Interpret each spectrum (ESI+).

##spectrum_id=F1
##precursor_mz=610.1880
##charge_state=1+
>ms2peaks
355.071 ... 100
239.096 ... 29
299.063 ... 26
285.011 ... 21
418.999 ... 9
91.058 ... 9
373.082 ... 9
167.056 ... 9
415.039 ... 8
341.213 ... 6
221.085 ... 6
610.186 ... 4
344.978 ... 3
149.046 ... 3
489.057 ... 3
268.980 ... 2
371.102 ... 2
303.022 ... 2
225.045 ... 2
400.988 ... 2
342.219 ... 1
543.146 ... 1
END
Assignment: Reads as siloxane background ion. It comes off at 14.9 min. Collision energy 25.

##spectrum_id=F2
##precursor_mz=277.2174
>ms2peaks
277.217 ... 100 precursor
231.212 ... 32
133.102 ... 21 C10H13+ loss of C8H16O2
259.207 ... 17 C18H27O+ loss of H2O
249.223 ... 14 C17H29O+ loss of CO
135.118 ... 13 C10H15+ loss of C8H14O2
119.087 ... 13 C9H11+ loss of C9H18O2
95.086 ... 12 C7H11+ loss of C11H18O2
93.071 ... 11 C7H9+ loss of C11H20O2
165.092 ... 11 C10H13O2+ loss of C8H16
147.117 ... 9 C11H15+ loss of C7H14O2
121.102 ... 9 C9H13+ loss of C9H16O2
149.134 ... 9 C11H17+ loss of C7H12O2
81.070 ... 8 C6H9+ loss of C12H20O2
241.197 ... 8 C18H25+ loss of 2 H2O
161.133 ... 7 C12H17+ loss of C6H12O2
179.108 ... 7 C11H15O2+ loss of C7H14
248.941 ... 6
109.103 ... 6 C8H13+ loss of C10H16O2
131.087 ... 6 C10H11+ loss of C8H18O2
175.113 ... 5 C12H15O+ loss of C6H14O
107.087 ... 5 C8H11+ loss of C10H18O2
137.098 ... 5 C9H13O+ loss of C9H16O
79.055 ... 5 C6H7+ loss of C12H22O2
231.756 ... 5
179.143 ... 5
264.148 ... 5
147.082 ... 5 C10H11O+ loss of C8H18O
231.187 ... 4
161.097 ... 4 C11H13O+ loss of C7H16O
110.929 ... 4
END
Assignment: Ion formula C18H29O2+; adduct and structure open. It comes off at 14.9 min. Collision energy 25.

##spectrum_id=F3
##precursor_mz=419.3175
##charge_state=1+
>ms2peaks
149.024 ... 100 C8H5O3+
85.102 ... 38 C6H13+
90.978 ... 27
282.906 ... 13
220.936 ... 10
168.029 ... 9
END
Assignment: [M+H]+ of C26H42O4; probably Diisononyl phthalate, CC(C)CCCCCCOC(=O)c1ccccc1C(=O)OCCCCCCC(C)C or a near isomer. Likely class: Benzene and substituted derivatives. It comes off at 14.9 min. Collision energy 25.
Ranked candidates for C26H42O4 [M+H]+: Diisononyl phthalate, CC(C)CCCCCCOC(=O)c1ccccc1C(=O)OCCCCCCC(C)C 31% | Bis(3,5,5-trimethylhexyl) phthalate, CC(CCOC(=O)c1ccccc1C(=O)OCCC(C)CC(C)(C)C)CC(C)(C)C 4% | none of these 65%

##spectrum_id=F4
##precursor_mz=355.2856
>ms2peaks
355.286 ... 100 precursor
81.071 ... 24 C6H9+
95.086 ... 19 C7H11+
123.118 ... 15 C9H15+
263.237 ... 15
245.227 ... 13 C18H29+ loss of C3H10O4
109.102 ... 12 C8H13+
285.010 ... 12
97.102 ... 11 C7H13+
83.086 ... 11 C6H11+
299.259 ... 8
91.059 ... 7
90.977 ... 7
149.133 ... 7 C11H17+
147.117 ... 7
107.087 ... 7 C8H11+
308.902 ... 6
165.128 ... 6
END
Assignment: Tentative composition C21H39O4+. It comes off at 14.9 min. Collision energy 25.

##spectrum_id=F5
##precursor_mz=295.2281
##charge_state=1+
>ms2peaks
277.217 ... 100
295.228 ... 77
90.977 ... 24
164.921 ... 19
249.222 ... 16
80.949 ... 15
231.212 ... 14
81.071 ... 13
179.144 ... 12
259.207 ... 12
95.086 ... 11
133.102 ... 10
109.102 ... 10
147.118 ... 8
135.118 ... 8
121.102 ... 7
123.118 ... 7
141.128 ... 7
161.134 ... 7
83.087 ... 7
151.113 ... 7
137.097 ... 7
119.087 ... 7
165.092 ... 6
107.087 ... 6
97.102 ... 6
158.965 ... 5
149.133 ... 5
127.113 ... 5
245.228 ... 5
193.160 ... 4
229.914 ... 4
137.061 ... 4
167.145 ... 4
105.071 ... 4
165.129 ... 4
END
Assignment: Likely formula C18H30O3 ([M+H]+, ion C18H31O3+). It comes off at 14.9 min. Collision energy 25.

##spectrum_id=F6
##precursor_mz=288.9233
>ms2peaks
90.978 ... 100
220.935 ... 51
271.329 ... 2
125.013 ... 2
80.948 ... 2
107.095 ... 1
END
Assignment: Reads as inorganic or metal-containing ion. It comes off at 14.9 min. Collision energy 25.

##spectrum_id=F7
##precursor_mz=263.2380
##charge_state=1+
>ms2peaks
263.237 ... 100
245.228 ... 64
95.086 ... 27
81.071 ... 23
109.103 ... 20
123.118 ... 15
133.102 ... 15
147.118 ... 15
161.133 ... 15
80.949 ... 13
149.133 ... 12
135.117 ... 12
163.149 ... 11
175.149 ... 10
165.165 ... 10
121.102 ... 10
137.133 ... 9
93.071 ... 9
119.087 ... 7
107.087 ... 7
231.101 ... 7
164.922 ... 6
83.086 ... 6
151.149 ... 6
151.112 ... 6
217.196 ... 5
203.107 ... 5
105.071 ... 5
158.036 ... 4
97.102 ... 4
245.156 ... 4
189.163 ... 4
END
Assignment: Neutral losses: H2O to 245.228. Ranked ion formulas (unconfirmed): C18H31O+ (score 0.96, explains 73%). If C18H31O+: fragment formulas: 245.228 C18H29+, 217.196 C16H25+, 175.149 C13H19+, 165.165 C12H21+, 163.149 C12H19+, 161.133 C12H17+, 151.149 C11H19+, 151.112 C10H15O+, 149.133 C11H17+, 147.118 C11H15+, 137.133 C10H17+, 135.117 C10H15+, 133.102 C10H13+, 123.118 C9H15+, 121.102 C9H13+, 119.087 C9H11+, 109.103 C8H13+, 107.087 C8H11+, 105.071 C8H9+, 97.102 C7H13+, 95.086 C7H11+, 93.071 C7H9+, 83.086 C6H11+, 81.071 C6H9+. It comes off at 14.9 min. Collision energy 25.

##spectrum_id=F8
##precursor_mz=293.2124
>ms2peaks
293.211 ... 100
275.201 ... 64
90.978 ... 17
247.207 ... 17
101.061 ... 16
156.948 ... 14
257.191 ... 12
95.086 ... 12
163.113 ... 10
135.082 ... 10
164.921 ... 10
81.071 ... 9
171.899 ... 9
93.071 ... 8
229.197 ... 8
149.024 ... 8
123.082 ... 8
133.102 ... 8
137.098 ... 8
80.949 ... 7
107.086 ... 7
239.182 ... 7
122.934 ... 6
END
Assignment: Neutral losses: 2 H2O to 257.191, CH2O2 to 247.207, 3 H2O to 239.182, CH2O2 + H2O to 229.197. By mass alone: 163.113 C11H15O+, 135.082 C9H11O+, 133.102 C10H13+, 123.082 C8H11O+, 107.086 C8H11+, 101.061 C5H9O2+, 95.086 C7H11+, 93.071 C7H9+, 81.071 C6H9+. It comes off at 15.0 min. Collision energy 25.

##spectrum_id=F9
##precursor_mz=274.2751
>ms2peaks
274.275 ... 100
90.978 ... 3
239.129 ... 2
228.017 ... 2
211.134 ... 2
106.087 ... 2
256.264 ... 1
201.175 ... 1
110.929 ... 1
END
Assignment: Tentative composition C16H36NO2+. It comes off at 15.0 min. Collision energy 25.

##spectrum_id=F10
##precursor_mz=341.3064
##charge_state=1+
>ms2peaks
299.259 ... 100
341.308 ... 78 precursor
263.237 ... 43
95.086 ... 43 C7H11+
97.102 ... 37 C7H13+
245.227 ... 34
81.071 ... 31 C6H9+
83.086 ... 31 C6H11+
281.248 ... 23
109.102 ... 23 C8H13+
111.118 ... 22 C8H15+
253.253 ... 21
155.144 ... 21 C10H19O+ loss of C11H22O2
123.117 ... 20 C9H15+
85.102 ... 17 C6H13+
90.977 ... 16
249.185 ... 13
137.133 ... 13 C10H17+
121.102 ... 13 C9H13+
135.117 ... 12 C10H15+
161.133 ... 12 C12H17+ loss of C9H24O3
151.148 ... 12
235.242 ... 12
80.949 ... 11
141.128 ... 11 C9H17O+
175.149 ... 11 C13H19+ loss of C8H22O3
125.134 ... 10 C9H17+
165.128 ... 10 C11H17O+ loss of C10H24O2
179.179 ... 10
296.722 ... 10
119.086 ... 9 C9H11+
133.102 ... 9 C10H13+
147.116 ... 8
149.133 ... 8 C11H17+ loss of C10H24O3
204.957 ... 8
151.111 ... 8
END
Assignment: Likely formula C21H40O3 ([M+H]+, ion C21H41O3+). It comes off at 15.0 min. Collision energy 25.

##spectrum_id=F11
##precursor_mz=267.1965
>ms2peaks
249.186 ... 100
267.196 ... 98 precursor
95.086 ... 41 C7H11+ loss of C9H16O3
239.202 ... 25 C15H27O2+ loss of CO
109.102 ... 25 C8H13+ loss of C8H14O3
81.071 ... 23 C6H9+ loss of C10H18O3
137.097 ... 21 C9H13O+ loss of C7H14O2
221.192 ... 21 C15H25O+ loss of CH2O2
147.118 ... 18 C11H15+ loss of C5H12O3
83.086 ... 18 C6H11+ loss of C10H16O3
121.102 ... 17 C9H13+ loss of C7H14O3
133.102 ... 17 C10H13+ loss of C6H14O3
151.113 ... 14 C10H15O+ loss of C6H12O2
203.180 ... 14
119.087 ... 14 C9H11+ loss of C7H16O3
99.081 ... 14 C6H11O+ loss of C10H16O2
97.102 ... 13 C7H13+ loss of C9H14O3
123.118 ... 12 C9H15+ loss of C7H12O3
98.985 ... 11
135.081 ... 11 C9H11O+ loss of C7H16O2
111.082 ... 10 C7H11O+ loss of C9H16O2
165.128 ... 10 C11H17O+ loss of C5H10O2
225.185 ... 10
161.133 ... 9 C12H17+ loss of C4H10O3
249.154 ... 9
107.086 ... 9 C8H11+ loss of C8H16O3
93.071 ... 9 C7H9+ loss of C9H18O3
123.081 ... 9 C8H11O+ loss of C8H16O2
139.113 ... 8 C9H15O+ loss of C7H12O2
231.175 ... 8
207.174 ... 8
137.133 ... 8 C10H17+ loss of C6H10O3
91.055 ... 8 C7H7+ loss of C9H20O3
193.193 ... 7
END
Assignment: Ion formula C16H27O3+; adduct and structure open. It comes off at 15.0 min. Collision energy 25.

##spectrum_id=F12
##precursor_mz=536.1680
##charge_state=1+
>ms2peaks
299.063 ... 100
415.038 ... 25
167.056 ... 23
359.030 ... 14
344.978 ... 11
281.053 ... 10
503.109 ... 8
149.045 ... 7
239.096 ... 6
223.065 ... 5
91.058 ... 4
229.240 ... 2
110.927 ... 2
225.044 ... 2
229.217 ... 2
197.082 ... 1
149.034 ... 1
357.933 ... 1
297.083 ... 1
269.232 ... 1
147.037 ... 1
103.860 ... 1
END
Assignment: Reads as siloxane background ion. It comes off at 15.0 min. Collision energy 25.

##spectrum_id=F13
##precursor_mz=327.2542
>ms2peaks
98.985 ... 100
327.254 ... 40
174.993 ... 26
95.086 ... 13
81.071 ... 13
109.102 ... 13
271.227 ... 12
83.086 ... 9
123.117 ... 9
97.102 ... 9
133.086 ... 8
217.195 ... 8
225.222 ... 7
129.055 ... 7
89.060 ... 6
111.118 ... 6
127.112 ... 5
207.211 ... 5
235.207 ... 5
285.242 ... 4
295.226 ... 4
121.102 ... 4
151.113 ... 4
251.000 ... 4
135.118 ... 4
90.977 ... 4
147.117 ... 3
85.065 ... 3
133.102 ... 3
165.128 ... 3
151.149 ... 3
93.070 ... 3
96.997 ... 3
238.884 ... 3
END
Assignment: Ion formula C19H35O4+; adduct and structure open. A better scan would help confirm this. It comes off at 15.0 min. Collision energy 25.

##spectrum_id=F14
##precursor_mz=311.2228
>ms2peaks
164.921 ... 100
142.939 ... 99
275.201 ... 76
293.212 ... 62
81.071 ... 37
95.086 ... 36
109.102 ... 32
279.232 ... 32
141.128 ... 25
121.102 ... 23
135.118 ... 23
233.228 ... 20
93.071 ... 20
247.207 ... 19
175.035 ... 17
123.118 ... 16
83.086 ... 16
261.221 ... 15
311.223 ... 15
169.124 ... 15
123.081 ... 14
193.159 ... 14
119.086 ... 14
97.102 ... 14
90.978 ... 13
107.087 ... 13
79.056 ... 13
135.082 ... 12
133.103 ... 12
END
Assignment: Ion formula C18H31O4+; adduct and structure open. The spectrum may be mixed. It comes off at 15.0 min. Collision energy 25.

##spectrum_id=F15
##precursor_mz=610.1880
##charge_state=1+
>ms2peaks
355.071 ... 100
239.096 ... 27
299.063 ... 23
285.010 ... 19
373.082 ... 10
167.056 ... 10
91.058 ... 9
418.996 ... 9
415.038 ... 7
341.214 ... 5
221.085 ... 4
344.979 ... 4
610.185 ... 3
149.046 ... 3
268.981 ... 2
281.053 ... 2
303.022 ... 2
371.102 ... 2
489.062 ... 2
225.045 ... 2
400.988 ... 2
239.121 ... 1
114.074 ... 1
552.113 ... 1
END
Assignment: Reads as siloxane background ion. It comes off at 15.0 min. Collision energy 25.

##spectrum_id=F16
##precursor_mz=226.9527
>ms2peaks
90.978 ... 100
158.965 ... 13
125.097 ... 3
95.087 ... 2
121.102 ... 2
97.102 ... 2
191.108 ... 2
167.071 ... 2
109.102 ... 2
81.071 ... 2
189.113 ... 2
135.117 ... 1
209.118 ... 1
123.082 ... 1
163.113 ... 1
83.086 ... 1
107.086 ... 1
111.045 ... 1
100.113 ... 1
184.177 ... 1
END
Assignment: Probably not a sample metabolite as such: salt cluster ion, C3HO4F3Na3+. It comes off at 15.0 min. Collision energy 25.

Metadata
Species: Mus musculus
Instrument: Thermo Q Exactive Plus Orbitrap
Sample: method: positive mode, reversed phase C18; genotype: wild type; time: 16 weeks; treatment: high-fat diet; material: liver; chromatography: Reversed phase; ACQUITY UPLC CSH C18 (100 x 2.1mm,1.7um)
Data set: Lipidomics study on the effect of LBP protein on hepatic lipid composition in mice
